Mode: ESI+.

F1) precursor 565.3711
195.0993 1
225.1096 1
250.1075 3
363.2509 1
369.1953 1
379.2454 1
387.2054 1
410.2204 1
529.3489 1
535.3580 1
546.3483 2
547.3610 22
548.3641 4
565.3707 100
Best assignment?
Ion C30H54NaO8+, likely [M+Na]+ of C30H54O8; structure open. Likely class: Prenol lipids. (p = 0.84). tR 5.0 min.
Fragment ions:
363.2509: C20H36NaO4+
547.3610: C30H52NaO7+ (loss of H2O)
565.3707: precursor

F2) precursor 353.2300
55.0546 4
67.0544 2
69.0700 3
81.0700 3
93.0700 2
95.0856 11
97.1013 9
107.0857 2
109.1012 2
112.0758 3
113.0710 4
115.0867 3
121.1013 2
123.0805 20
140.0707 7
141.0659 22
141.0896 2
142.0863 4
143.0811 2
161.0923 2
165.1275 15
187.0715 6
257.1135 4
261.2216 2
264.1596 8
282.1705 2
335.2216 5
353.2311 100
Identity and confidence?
Best ion formula, uncertain: C18H34NaO5+. tR 5.0 min.

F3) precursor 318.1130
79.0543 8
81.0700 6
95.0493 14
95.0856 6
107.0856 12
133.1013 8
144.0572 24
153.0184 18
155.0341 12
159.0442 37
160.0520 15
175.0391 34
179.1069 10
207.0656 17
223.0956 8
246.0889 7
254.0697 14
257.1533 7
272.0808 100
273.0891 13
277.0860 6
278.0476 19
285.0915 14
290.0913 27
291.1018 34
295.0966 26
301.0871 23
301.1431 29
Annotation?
Neutral losses: NH3 to 301.0871, HCN to 291.1018. By mass alone: 155.0341 C7H7O4+, 133.1013 C10H13+, 107.0856 C8H11+, 95.0856 C7H11+, 95.0493 C6H7O+, 81.0700 C6H9+, 79.0543 C6H7+. tR 5.0 min.

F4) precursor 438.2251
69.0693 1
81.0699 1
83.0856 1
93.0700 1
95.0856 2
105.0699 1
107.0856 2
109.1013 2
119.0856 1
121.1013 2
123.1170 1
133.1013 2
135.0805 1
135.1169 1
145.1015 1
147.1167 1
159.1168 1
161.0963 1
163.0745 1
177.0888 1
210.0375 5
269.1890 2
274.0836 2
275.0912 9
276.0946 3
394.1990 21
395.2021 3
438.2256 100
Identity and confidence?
Ion C24H33NNaO5+, likely [M+Na]+ of C24H33NO5; structure open. A better scan would help confirm this. (p = 0.87). tR 5.0 min.
Fragment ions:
69.0693: C5H9+
81.0699: C6H9+
83.0856: C6H11+
93.0700: C7H9+
95.0856: C7H11+
105.0699: C8H9+
107.0856: C8H11+
109.1013: C8H13+
119.0856: C9H11+
123.1170: C9H15+
133.1013: C10H13+
135.0805: C9H11O+
135.1169: C10H15+
145.1015: C11H13+
147.1167: C11H15+
159.1168: C12H15+
161.0963: C11H13O+
163.0745: C10H11O2+
177.0888: C9H14NaO2+
210.0375: C7H9NNaO5+
275.0912: C15H15O5+ (loss of C9H18NNa)
394.1990: C22H29NNaO4+ (loss of C2H4O)
438.2256: precursor

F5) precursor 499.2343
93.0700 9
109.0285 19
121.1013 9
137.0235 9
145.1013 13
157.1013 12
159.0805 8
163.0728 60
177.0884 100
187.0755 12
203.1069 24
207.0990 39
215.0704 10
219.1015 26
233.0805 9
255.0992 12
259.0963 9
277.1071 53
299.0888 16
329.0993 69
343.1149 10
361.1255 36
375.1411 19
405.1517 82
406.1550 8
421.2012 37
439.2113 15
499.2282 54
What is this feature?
By mass alone: 157.1013 C12H13+, 145.1013 C11H13+, 109.0285 C6H5O2+, 93.0700 C7H9+. tR 5.0 min.

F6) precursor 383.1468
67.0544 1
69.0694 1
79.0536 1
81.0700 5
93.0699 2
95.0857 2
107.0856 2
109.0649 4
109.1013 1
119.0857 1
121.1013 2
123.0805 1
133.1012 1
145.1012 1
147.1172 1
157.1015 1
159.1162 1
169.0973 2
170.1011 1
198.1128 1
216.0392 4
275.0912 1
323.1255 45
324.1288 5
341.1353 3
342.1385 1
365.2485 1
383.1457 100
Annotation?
Ion C20H24NaO6+, likely [M+Na]+ of C20H24O6; structure open. (p = 0.88). tR 5.0 min.
Fragment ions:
81.0700: C6H9+
95.0857: C7H11+
107.0856: C8H11+
109.0649: C7H9O+
323.1255: C18H20NaO4+ (loss of C2H4O2)
341.1353: C18H22NaO5+ (loss of C2H2O)
383.1457: precursor

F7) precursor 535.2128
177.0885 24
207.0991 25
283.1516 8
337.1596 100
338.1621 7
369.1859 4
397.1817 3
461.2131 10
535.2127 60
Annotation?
Unassigned. tR 5.1 min.

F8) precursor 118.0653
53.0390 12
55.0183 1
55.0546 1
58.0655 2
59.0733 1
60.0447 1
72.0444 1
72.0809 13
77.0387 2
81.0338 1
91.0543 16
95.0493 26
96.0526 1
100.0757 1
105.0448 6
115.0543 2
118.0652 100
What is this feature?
Best ion formula, uncertain: C8H8N+. tR 5.1 min.

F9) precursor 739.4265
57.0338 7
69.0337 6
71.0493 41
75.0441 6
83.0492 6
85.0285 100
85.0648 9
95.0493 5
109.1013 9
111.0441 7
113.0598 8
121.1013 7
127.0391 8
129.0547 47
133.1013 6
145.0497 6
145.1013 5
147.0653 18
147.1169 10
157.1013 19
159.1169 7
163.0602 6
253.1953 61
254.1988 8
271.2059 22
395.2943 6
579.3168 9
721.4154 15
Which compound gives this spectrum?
Tentatively CC1OC(OC2C(OC3CCC4(C)C(=CCC5C4CCC4(C)C5CC5OC6(CCC(CO)CO6)C(C)C54)C3)OC(CO)C(O)C2O)C(O)C(O)C1O or a related isomer (C39H62O13, [M+H]+). Likely class: Steroids and steroid derivatives. (p = 0.52). tR 5.1 min.
Fragment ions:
57.0338: C3H5O+
69.0337: C4H5O+
71.0493: C4H7O+
75.0441: C3H7O2+
83.0492: C5H7O+
85.0285: C4H5O2+
85.0648: C5H9O+
95.0493: C6H7O+
109.1013: C8H13+
111.0441: C6H7O2+
113.0598: C6H9O2+
127.0391: C6H7O3+
129.0547: C6H9O3+
133.1013: C10H13+
145.0497: C6H9O4+
145.1013: C11H13+
147.0653: C6H11O4+
147.1169: C11H15+
157.1013: C12H13+
159.1169: C12H15+
163.0602: C6H11O5+
253.1953: C19H25+
271.2059: C19H27O+
395.2943: C27H39O2+
579.3168: C31H47O10+ (loss of C8H16O3)
721.4154: C39H61O12+ (loss of H2O)

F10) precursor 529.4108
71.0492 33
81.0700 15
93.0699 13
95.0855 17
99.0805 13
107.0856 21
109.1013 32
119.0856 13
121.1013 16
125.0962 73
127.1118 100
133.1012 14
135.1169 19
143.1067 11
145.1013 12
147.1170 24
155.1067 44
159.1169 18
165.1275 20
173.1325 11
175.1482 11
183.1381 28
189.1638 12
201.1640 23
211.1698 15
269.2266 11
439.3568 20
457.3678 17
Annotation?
Ion C30H57O7+, likely [M+H]+ of C30H56O7; structure open. Likely class: Prenol lipids. (p = 0.77). tR 5.1 min.
Fragment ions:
71.0492: C4H7O+
81.0700: C6H9+
93.0699: C7H9+
95.0855: C7H11+
99.0805: C6H11O+
107.0856: C8H11+
109.1013: C8H13+
119.0856: C9H11+
125.0962: C8H13O+
127.1118: C8H15O+
133.1012: C10H13+
135.1169: C10H15+
143.1067: C8H15O2+
145.1013: C11H13+
147.1170: C11H15+
155.1067: C9H15O2+
159.1169: C12H15+
165.1275: C11H17O+
173.1325: C13H17+
175.1482: C13H19+
183.1381: C11H19O2+
189.1638: C14H21+
201.1640: C15H21+
211.1698: C13H23O2+
269.2266: C20H29+
439.3568: C30H47O2+ (loss of H10O5)
457.3678: C30H49O3+ (loss of H8O4)

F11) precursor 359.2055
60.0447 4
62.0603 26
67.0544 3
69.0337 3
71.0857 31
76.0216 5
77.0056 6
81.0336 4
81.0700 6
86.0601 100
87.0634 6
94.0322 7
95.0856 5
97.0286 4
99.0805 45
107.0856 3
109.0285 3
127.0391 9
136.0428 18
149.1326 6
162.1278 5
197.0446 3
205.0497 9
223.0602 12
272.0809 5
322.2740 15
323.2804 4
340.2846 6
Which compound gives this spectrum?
By mass alone: 149.1326 C11H17+, 127.0391 C6H7O3+, 99.0805 C6H11O+, 86.0601 C4H8NO+, 81.0700 C6H9+, 71.0857 C5H11+, 62.0603 C2H8NO+. tR 5.1 min.

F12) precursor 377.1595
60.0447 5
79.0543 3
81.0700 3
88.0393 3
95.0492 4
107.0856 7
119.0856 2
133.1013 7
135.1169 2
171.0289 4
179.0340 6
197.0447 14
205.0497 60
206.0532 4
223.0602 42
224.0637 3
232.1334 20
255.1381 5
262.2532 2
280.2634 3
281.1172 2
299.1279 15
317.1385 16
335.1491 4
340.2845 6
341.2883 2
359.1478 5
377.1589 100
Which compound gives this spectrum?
Ion C20H25O7+, likely [M+H]+ of C20H24O7; structure open. (p = 0.78). tR 5.1 min.
Fragment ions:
79.0543: C6H7+
81.0700: C6H9+
95.0492: C6H7O+
107.0856: C8H11+
133.1013: C10H13+
171.0289: C7H7O5+
179.0340: C9H7O4+ (loss of C11H18O3)
197.0447: C9H9O5+ (loss of C11H16O2)
205.0497: C11H9O4+ (loss of C9H16O3)
223.0602: C11H11O5+ (loss of C9H14O2)
255.1381: C17H19O2+ (loss of C3H6O5)
281.1172: C18H17O3+ (loss of C2H8O4)
299.1279: C18H19O4+ (loss of C2H6O3)
317.1385: C18H21O5+ (loss of C2H4O2)
335.1491: C18H23O6+ (loss of C2H2O)
377.1589: precursor

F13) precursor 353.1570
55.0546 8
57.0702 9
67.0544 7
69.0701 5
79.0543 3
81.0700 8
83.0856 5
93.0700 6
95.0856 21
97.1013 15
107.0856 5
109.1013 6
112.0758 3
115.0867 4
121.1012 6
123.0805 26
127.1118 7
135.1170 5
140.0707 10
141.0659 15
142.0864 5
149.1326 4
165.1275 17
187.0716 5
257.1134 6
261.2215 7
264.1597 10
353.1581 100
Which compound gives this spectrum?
Best ion formula, uncertain: C16H26NaO7+. A better scan would help confirm this. (p = 0.74). tR 5.1 min.
Fragment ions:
55.0546: C4H7+
57.0702: C4H9+
67.0544: C5H7+
69.0701: C5H9+
79.0543: C6H7+
81.0700: C6H9+
83.0856: C6H11+
93.0700: C7H9+
95.0856: C7H11+
97.1013: C7H13+
107.0856: C8H11+
109.1013: C8H13+
123.0805: C8H11O+
127.1118: C8H15O+
135.1170: C10H15+
149.1326: C11H17+
165.1275: C11H17O+ (loss of C5H9NaO6)
353.1581: precursor

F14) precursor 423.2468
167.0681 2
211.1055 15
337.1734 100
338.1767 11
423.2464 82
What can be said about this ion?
Best ion formula, uncertain: C20H36N2NaO6+. This ion alone may not settle the call. (p = 0.52). tR 5.1 min.
Fragment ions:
211.1055: C8H16N2NaO3+
337.1734: C15H26N2NaO5+ (loss of C5H10O)
423.2464: precursor

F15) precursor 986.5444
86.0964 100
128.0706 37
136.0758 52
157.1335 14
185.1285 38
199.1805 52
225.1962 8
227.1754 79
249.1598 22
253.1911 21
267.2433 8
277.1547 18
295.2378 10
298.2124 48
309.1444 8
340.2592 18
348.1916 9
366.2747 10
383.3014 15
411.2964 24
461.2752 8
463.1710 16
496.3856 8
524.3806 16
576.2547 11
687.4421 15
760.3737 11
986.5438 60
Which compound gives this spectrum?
By mass alone: 157.1335 C8H17N2O+, 136.0758 C8H10NO+, 128.0706 C6H10NO2+, 86.0964 C5H12N+. tR 5.1 min.

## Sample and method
Species: Alternaria
Acquired on: Q Exactive
Study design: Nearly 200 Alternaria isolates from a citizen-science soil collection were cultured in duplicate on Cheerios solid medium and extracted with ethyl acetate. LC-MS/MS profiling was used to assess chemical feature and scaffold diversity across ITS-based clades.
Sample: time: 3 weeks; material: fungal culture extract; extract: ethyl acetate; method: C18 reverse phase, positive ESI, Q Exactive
Data set: Chemical and Genetic Fungal Diversity
